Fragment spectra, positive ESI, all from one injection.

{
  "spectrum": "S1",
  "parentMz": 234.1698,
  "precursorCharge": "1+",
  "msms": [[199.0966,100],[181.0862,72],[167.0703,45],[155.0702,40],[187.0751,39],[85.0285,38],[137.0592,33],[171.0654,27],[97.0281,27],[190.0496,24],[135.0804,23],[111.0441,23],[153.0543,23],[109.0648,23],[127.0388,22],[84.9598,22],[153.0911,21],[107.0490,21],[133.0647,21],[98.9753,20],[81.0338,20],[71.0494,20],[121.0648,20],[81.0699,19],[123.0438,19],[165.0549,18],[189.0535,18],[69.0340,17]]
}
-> Best ion formula, uncertain: C11H24NO4+. This scan alone may not settle the call. Observed at 0.7 min.

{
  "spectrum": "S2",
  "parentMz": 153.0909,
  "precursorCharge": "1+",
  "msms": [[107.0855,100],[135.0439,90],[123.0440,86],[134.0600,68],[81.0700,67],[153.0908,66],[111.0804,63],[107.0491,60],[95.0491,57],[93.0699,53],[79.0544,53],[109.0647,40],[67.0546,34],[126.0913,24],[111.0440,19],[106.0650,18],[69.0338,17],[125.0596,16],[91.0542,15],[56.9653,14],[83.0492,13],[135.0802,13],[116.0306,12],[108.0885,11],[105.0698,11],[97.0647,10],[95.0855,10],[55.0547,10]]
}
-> Neutral losses: C2H2O to 111.0804, CH2O2 to 107.0855, C2H6O to 107.0491, C2H4O2 to 93.0699. Assigned ions: 123.0440 C7H7O2+, 111.0804 C7H11O+, 107.0855 C8H11+, 81.0700 C6H9+. C9H13O2+; most likely C9H12O2 as [M+H]+. No structure assigned. Estimated probability 0.84. Observed at 0.7 min.

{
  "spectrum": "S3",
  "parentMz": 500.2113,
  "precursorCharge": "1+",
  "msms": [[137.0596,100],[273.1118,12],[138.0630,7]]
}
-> [M+NH4]+ of C23H30O11; a weak lead is COc1cc(C(CO)C(O)c2ccc(OC3OC(CO)C(O)C(O)C3O)c(OC)c2)ccc1O or something close to it. Estimated probability 0.51. Observed at 0.7 min.
Structure candidates for C23H30O11 [M+NH4]+, most likely first: Hovetrichoside A, COc1cc(C(CO)C(OC2OC(CO)C(O)C(O)C2O)c2ccc(O)c(OC)c2)ccc1O 0.12; COc1cc(C(CO)C(O)c2ccc(OC3OC(CO)C(O)C(O)C3O)c(OC)c2)ccc1O 0.11; something else 0.77

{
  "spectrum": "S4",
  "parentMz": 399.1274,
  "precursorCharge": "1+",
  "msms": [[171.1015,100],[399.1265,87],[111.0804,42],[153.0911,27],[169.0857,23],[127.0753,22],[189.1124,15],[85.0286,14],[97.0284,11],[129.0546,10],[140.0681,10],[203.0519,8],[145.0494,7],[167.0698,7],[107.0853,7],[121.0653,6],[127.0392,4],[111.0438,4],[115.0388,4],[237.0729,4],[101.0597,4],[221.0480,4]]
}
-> Fragments with one fitting formula: 107.0853 C8H11+, 85.0286 C4H5O2+. No formula scored well. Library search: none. Observed at 0.8 min.

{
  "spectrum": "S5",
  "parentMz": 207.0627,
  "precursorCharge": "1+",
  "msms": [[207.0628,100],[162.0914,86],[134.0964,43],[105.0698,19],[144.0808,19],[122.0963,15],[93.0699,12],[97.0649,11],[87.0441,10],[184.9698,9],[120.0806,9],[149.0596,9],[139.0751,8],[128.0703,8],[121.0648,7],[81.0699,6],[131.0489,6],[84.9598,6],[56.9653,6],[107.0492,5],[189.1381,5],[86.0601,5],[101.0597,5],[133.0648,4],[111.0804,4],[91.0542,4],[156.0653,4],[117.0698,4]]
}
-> Fragments with one fitting formula: 105.0698 C8H9+, 93.0699 C7H9+, 87.0441 C4H7O2+, 86.0601 C4H8NO+, 81.0699 C6H9+. No formula scored well. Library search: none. Observed at 0.8 min.

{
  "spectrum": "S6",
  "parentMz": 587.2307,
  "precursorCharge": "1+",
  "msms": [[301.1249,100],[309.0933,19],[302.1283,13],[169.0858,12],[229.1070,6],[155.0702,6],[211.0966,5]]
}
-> Candidate ion formulas, none certain: C25H40NaO14+ (score 0.17, explains 100%). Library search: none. Observed at 0.8 min.

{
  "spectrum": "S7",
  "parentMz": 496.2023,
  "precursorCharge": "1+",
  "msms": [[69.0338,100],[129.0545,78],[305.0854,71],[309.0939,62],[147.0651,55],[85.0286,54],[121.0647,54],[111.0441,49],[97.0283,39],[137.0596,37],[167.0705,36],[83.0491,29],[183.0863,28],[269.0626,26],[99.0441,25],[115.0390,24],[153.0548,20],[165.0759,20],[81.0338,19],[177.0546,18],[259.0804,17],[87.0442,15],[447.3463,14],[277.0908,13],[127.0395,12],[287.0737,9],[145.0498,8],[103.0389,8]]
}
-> Peaks explained: 129.0545 C6H9O3+, 69.0338 C4H5O+. C20H34NO13+; most likely C20H30O13 as [M+NH4]+. No structure assigned. Estimated probability 0.81. Observed at 0.8 min.

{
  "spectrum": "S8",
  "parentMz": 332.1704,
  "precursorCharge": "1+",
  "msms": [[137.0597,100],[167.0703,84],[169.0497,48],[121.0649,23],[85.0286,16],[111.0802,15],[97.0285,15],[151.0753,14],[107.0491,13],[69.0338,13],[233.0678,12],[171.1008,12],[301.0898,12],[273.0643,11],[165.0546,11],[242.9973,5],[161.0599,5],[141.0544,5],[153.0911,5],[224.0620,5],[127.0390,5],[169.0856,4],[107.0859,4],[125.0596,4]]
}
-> Fragments with one fitting formula: 85.0286 C4H5O2+, 69.0338 C4H5O+. No formula scored well. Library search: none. Observed at 0.9 min.

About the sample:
Organism: Mus musculus
Acquired on: Q Exactive
Study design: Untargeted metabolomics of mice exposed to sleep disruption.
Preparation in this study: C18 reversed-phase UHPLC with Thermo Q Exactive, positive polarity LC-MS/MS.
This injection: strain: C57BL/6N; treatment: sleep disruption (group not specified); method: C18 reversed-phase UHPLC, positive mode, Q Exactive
Study: ONR MouseStudy
